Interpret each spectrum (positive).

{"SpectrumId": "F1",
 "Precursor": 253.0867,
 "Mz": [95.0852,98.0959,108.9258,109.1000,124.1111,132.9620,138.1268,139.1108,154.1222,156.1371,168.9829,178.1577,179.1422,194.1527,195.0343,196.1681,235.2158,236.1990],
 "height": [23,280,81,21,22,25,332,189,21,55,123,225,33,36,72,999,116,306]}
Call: Small ions: 139.1108 C9H15O+. Formula: undetermined. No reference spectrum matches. Retention 30.4 min.

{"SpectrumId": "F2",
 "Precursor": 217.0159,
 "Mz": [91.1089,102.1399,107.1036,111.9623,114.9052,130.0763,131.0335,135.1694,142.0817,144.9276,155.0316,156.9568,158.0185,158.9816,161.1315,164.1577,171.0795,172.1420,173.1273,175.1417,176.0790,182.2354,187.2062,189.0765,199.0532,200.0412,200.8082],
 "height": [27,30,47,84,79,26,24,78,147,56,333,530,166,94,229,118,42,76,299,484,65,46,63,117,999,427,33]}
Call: Formula: undetermined. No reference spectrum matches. Retention 30.4 min.

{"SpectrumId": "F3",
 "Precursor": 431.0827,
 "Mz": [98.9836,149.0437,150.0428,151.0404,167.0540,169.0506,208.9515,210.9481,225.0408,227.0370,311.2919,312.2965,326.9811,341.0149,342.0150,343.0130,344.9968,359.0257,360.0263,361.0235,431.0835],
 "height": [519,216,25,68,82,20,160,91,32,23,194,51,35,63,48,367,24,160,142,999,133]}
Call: Reads as metal adduct ion. Retention 28.2 min.

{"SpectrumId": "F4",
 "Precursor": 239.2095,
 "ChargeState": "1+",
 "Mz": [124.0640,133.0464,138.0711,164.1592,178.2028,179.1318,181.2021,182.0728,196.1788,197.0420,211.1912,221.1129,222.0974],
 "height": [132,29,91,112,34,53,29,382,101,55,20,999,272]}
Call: Composition C14H27N2O+; not identified further. A better scan would help confirm this. Some main peaks are unassigned, so the spectrum may be mixed. Retention 29.9 min.

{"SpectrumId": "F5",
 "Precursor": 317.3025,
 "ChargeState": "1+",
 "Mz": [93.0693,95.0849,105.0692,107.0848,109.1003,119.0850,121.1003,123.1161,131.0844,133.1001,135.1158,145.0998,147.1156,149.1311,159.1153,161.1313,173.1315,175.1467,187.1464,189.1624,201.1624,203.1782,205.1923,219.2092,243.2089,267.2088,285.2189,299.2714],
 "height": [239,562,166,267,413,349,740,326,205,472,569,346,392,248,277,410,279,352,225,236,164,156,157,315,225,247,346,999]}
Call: Ion formula probably C19H41O3+. The call may need more than this one scan. Retention 28.2 min.

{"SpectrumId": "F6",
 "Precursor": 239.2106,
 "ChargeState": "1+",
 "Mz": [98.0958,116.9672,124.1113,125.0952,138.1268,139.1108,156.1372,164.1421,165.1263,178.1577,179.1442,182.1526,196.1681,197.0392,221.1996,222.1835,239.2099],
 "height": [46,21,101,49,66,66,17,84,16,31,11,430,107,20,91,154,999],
 "label": ["C6H12N+","","C8H14N+","C8H13O+","C9H16N+","C9H15O+","","C11H18N+","","C12H20N+","","C11H20NO+","C12H22NO+","","C14H25N2+","C14H24NO+","C14H27N2O+ precursor"]}
Call: C14H27N2O+; most likely C14H26N2O as [M+H]+. No structure assigned. Retention 30.9 min.

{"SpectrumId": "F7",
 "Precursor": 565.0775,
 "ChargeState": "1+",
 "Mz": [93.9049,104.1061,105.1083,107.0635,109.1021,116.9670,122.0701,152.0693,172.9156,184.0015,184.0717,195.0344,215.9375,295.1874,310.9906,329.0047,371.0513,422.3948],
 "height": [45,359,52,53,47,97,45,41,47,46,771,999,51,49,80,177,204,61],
 "label": ["","C5H14NO+","","","","","","C8H10NO2+","","","C5H15NO4P+","","","","C5H13O11P2+","","",""]}
Call: [M+H]+ of C16H26N2O16P2; a weak lead is dTDP-D-glucose, Cc1cn(C2CC(O)C(COP(=O)(O)OP(=O)(O)OC3OC(CO)C(O)C(O)C3O)O2)c(=O)[nH]c1=O or something close to it. A better scan would help confirm this. Retention 29.1 min.
Structure candidates for C16H26N2O16P2 [M+H]+, most likely first: dTDP-D-glucose, Cc1cn(C2CC(O)C(COP(=O)(O)OP(=O)(O)OC3OC(CO)C(O)C(O)C3O)O2)c(=O)[nH]c1=O (27%); other (73%)

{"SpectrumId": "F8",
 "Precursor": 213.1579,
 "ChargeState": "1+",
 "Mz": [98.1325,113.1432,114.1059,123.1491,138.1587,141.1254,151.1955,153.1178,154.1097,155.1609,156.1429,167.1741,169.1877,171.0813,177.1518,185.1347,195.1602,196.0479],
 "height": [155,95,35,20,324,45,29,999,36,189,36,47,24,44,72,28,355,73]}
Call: Ion formula probably C11H21N2O2+. Some main peaks are unassigned, so the spectrum may be mixed. Retention 28.7 min.

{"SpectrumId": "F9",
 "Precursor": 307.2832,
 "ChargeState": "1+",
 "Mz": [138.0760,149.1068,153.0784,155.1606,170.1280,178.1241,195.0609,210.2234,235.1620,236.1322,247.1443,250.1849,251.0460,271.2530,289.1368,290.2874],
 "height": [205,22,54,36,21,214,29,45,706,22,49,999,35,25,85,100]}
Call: Composition C18H35N4+; not identified further. A better scan would help confirm this. Some main peaks are unassigned, so the spectrum may be mixed. Retention 28.6 min.

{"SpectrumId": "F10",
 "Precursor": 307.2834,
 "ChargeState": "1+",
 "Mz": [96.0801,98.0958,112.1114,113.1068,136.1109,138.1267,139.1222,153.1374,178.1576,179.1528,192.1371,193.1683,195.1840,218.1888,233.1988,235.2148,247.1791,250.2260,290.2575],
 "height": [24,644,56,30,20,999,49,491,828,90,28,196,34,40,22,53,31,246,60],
 "label": ["","C6H12N+","C7H14N+","","","C9H16N+","C8H15N2+","C9H17N2+","C12H20N+","C11H19N2+","","C12H21N2+","","C15H24N+","","C15H27N2+","","C15H28N3+","C18H32N3+"]}
Call: [M+H]+ of C18H34N4; a weak lead is CCC1CC(=NN=C2CC(C)(C)NC(C)(C)C2)CC(C)(C)N1 or something close to it. Retention 30.7 min.
Structure candidates for C18H34N4 [M+H]+, most likely first: CC1(C)CC(=NN=C2CC(C)(C)NC(C)(C)C2)CC(C)(C)N1 (22%); CCC1CC(=NN=C2CC(C)(C)NC(C)(C)C2)CC(C)(C)N1 (9%); other (69%)

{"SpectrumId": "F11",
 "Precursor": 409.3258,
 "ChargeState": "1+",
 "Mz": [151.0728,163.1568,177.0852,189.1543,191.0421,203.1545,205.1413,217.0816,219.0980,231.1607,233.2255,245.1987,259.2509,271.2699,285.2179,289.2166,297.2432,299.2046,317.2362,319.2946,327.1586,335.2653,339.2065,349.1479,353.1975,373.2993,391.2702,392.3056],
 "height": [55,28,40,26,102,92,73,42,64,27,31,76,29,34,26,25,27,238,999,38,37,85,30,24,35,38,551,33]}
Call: Composition C25H45O4+; not identified further. A better scan would help confirm this. Some main peaks are unassigned, so the spectrum may be mixed. Retention 28.2 min.

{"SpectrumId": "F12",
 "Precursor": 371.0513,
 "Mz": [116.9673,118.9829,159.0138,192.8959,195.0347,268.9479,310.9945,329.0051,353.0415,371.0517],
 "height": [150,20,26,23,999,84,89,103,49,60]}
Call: Reads as metal adduct ion. Retention 28.2 min.

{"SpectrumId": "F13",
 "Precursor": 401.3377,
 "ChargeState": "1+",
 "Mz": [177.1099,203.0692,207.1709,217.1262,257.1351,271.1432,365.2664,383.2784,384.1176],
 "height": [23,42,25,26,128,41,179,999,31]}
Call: Composition C27H45O2+; not identified further. A better scan would help confirm this. Some main peaks are unassigned, so the spectrum may be mixed. Retention 29.9 min.

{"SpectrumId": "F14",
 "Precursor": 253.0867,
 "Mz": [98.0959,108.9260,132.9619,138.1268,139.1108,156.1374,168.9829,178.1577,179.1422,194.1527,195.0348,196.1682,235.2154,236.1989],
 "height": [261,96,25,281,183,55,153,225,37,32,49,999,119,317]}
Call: Small ions: 139.1108 C9H15O+, 98.0959 C6H12N+. Formula: undetermined. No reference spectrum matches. Retention 29.4 min.

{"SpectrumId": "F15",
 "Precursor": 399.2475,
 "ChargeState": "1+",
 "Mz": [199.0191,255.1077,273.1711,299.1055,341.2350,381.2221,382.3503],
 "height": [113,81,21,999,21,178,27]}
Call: Composition C18H40O7P+; not identified further. A better scan would help confirm this. Some main peaks are unassigned, so the spectrum may be mixed. Retention 29.6 min.

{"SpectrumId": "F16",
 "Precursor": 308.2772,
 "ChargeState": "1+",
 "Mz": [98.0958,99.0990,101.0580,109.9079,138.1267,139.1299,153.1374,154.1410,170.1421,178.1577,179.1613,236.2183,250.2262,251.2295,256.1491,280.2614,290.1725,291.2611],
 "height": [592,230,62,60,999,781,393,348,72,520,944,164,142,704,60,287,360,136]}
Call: Small ions: 98.0958 C6H12N+. Formula: undetermined. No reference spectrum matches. Retention 30.6 min.

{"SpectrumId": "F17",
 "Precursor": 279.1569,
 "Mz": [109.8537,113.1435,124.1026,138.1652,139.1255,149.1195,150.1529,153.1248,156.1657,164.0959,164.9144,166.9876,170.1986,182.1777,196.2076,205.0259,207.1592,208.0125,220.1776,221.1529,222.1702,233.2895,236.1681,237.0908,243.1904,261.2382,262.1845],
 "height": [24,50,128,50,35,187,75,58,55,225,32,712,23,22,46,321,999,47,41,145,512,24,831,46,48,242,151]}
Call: Ion formula probably C16H23O4+. A better scan would help confirm this. Some main peaks are unassigned, so the spectrum may be mixed. Retention 31.4 min.

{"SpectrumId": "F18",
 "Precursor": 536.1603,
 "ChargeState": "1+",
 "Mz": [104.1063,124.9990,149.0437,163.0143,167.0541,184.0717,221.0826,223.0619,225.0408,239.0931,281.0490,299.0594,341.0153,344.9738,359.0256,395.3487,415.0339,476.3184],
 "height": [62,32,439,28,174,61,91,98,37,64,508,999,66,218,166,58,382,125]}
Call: Small ions: 149.0437 C5H9O5+, 104.1063 C5H14NO+. Formula: undetermined. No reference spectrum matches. Retention 29.4 min.

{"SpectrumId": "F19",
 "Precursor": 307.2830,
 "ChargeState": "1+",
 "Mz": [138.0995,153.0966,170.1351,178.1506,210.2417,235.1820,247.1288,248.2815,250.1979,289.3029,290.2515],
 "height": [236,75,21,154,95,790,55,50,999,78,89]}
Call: Composition C18H35N4+; not identified further. A better scan would help confirm this. Some main peaks are unassigned, so the spectrum may be mixed. Retention 29.6 min.

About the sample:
Organism or sample type: Mus musculus
Run details: strain: C57BL/6J; material: lung; method: LC-MS/MS lipidomics, HSS T3 column, Velos Orbitrap, positive mode
Dataset: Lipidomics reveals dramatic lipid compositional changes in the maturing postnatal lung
